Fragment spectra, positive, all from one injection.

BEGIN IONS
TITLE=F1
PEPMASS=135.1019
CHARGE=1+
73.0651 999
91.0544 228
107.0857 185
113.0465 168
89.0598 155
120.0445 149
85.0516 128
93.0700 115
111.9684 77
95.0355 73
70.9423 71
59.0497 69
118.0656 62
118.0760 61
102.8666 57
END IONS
Tentatively 2-(2-Ethoxyethoxy)ethanol, CCOCCOCCO (C6H14O3, [M+H]+). Estimated probability 0.69. It comes off at 268 s.
Candidates for C6H14O3 [M+H]+, with the chance of each: 2-(2-Ethoxyethoxy)ethanol, CCOCCOCCO 69%; none of these 31%
Fragment ions: 59.0497: C3H7O+ (C3H8O2 lost); 73.0651: C4H9O+ (C2H6O2 lost); 89.0598: C4H9O2+ (C2H6O lost)

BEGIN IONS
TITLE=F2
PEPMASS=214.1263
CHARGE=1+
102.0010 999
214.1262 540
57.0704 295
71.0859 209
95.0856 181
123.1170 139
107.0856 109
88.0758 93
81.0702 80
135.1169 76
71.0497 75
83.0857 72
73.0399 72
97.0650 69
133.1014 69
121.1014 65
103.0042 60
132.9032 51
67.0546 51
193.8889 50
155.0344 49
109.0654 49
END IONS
Tentatively Octhilinone, CCCCCCCCn1sccc1=O (C11H19NOS, [M+H]+). Estimated probability 0.59. It comes off at 268 s.
Candidates for C11H19NOS [M+H]+, with the chance of each: Octhilinone, CCCCCCCCn1sccc1=O 59%; CCCCCCCCOC(=S)CC#N (in silico) 7%; S-octyl 2-cyanoethanethioate, CCCCCCCCSC(=O)CC#N 3%; none of these 31%
Fragment ions: 57.0704: C4H9+; 67.0546: C5H7+; 71.0497: C4H7O+; 71.0859: C5H11+; 81.0702: C6H9+; 83.0857: C6H11+; 88.0758: C4H10NO+; 95.0856: C7H11+; 97.0650: C6H9O+; 102.0010: C3H4NOS+; 107.0856: C8H11+; 109.0654: C7H9O+; 121.1014: C9H13+ (C2H7NOS lost); 123.1170: C9H15+ (C2H5NOS lost); 133.1014: C10H13+ (CH7NOS lost); 135.1169: C10H15+ (CH5NOS lost); 214.1262: C11H20NOS+ precursor

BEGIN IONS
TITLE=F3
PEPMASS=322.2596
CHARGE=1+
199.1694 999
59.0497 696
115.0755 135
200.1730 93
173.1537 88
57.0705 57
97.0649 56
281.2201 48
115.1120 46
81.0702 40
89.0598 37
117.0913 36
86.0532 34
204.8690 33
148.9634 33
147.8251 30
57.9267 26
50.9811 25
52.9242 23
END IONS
Ion C16H36NO5+, likely [M+NH4]+ of C16H32O5; structure open. Much of the strong signal is not assigned to this ion. It comes off at 272 s.

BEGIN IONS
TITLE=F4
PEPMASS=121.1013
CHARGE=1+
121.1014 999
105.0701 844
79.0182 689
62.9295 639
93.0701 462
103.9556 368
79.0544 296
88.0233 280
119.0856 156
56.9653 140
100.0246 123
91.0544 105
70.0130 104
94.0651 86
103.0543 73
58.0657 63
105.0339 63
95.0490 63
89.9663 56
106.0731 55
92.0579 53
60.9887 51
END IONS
The ion is C9H13+. It comes off at 276 s.

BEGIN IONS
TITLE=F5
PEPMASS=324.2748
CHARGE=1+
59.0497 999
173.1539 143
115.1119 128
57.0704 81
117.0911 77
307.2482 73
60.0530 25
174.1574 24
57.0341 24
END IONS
Ion C16H38NO5+, likely [M+NH4]+ of C16H34O5; structure open. Estimated probability 0.98. It comes off at 260 s.
Candidates for C16H34O5 [M+NH4]+, with the chance of each: CCCCOCC(C)OCC(C)OCC(C)OCC(C)O 30%; 3-[3-[3-(3-butoxypropoxy)propoxy]propoxy]propan-1-ol, CCCCOCCCOCCCOCCCOCCCO 21%; 2-[2-[2-(2-butoxypropoxy)propoxy]propoxy]propan-1-ol, CCCCOC(C)COC(C)COC(C)COC(C)CO 7%; none of these 42%
Fragment ions: 57.0704: C4H9+; 59.0497: C3H7O+; 115.1119: C7H15O+; 117.0911: C6H13O2+; 173.1539: C10H21O2+; 307.2482: C16H35O5+ (NH3 lost)

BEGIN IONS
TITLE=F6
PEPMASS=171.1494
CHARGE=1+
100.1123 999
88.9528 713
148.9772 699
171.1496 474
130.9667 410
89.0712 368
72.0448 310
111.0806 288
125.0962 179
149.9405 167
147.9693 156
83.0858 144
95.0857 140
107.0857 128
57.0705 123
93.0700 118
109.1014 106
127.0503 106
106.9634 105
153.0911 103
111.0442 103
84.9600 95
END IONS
Ion C9H19N2O+, likely [M+H]+ of C9H18N2O; structure open. This scan alone may not settle the call. Estimated probability 0.84. It comes off at 246 s.
Fragment ions: 57.0705: C4H9+; 72.0448: C3H6NO+ (C6H13N lost); 83.0858: C6H11+ (C3H8N2O lost); 89.0712: C3H9N2O+ (C6H10 lost); 93.0700: C7H9+ (C2H10N2O lost); 95.0857: C7H11+ (C2H8N2O lost); 100.1123: C6H14N+ (C3H5NO lost); 107.0857: C8H11+ (CH8N2O lost); 109.1014: C8H13+ (CH6N2O lost); 111.0806: C7H11O+ (C2H8N2 lost); 125.0962: C8H13O+ (CH6N2 lost); 171.1496: C9H19N2O+ precursor

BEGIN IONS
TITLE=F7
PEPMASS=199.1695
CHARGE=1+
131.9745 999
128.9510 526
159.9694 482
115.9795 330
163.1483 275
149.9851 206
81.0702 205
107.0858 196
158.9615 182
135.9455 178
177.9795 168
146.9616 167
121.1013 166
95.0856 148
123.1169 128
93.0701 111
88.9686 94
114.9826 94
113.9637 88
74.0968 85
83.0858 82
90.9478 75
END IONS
Ion C12H23O2+, likely [M+H]+ of C12H22O2; structure open. Much of the strong signal is not assigned to this ion. It comes off at 248 s.

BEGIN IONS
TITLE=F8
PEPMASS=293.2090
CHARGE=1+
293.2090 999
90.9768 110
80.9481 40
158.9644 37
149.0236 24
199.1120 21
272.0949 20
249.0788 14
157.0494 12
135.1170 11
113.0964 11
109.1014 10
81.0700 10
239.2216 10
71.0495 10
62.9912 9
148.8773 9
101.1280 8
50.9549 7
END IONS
The ion is C16H30NaO3+. This ion alone may not settle the call. It comes off at 276 s.

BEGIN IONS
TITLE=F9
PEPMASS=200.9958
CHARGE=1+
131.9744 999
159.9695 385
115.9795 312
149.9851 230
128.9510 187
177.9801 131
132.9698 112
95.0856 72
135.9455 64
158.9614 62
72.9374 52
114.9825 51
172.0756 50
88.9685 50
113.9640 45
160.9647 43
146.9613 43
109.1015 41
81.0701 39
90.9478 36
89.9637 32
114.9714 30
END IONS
Likely inorganic or metal-containing ion. Estimated probability 0.80. It comes off at 261 s.

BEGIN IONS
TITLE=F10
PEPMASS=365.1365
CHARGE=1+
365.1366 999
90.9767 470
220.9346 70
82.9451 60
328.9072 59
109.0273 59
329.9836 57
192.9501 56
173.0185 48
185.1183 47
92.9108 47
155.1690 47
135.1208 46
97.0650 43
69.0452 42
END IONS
The ion is C20H22NaO5+. This ion alone may not settle the call. It comes off at 253 s.

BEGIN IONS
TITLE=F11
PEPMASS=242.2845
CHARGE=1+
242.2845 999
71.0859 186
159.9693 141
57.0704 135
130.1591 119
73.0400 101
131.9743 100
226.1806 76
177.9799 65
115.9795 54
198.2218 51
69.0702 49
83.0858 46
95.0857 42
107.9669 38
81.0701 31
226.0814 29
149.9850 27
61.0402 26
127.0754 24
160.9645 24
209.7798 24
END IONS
The ion is C16H36N+. It comes off at 265 s.

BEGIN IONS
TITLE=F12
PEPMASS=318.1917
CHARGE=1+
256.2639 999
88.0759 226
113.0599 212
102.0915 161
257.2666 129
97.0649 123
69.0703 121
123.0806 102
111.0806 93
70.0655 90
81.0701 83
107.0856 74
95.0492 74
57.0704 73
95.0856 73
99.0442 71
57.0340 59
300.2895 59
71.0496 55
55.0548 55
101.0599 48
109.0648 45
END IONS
Best ion formula, uncertain: C15H28NO6+. This scan alone may not settle the call. It comes off at 248 s.

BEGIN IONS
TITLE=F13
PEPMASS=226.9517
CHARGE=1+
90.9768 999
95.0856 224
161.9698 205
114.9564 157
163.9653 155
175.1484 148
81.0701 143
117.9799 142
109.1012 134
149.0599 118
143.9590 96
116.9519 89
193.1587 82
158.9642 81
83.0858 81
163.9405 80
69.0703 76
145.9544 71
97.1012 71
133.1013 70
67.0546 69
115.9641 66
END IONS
Likely inorganic or metal-containing ion. Estimated probability 0.80. It comes off at 264 s.

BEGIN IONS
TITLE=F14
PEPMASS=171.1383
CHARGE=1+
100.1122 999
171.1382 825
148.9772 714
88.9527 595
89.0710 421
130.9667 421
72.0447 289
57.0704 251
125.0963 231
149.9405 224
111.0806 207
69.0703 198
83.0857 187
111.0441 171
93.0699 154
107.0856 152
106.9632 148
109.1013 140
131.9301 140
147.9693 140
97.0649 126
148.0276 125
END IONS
Ion C10H19O2+, likely [M+H]+ of C10H18O2; structure open. Much of the strong signal is not assigned to this ion. It comes off at 250 s.

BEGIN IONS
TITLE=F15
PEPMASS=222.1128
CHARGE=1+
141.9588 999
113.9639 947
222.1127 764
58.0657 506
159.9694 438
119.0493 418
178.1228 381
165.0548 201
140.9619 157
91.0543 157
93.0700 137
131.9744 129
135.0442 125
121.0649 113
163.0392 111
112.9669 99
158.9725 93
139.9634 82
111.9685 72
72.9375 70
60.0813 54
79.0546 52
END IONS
Best ion formula, uncertain: C12H16NO3+. It comes off at 266 s.

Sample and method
MS platform: Q Exactive
Run type: blank
Method: C18 positive mode DDA Q Exactive
Dataset: Maternal Infant Mouse Antibiotics
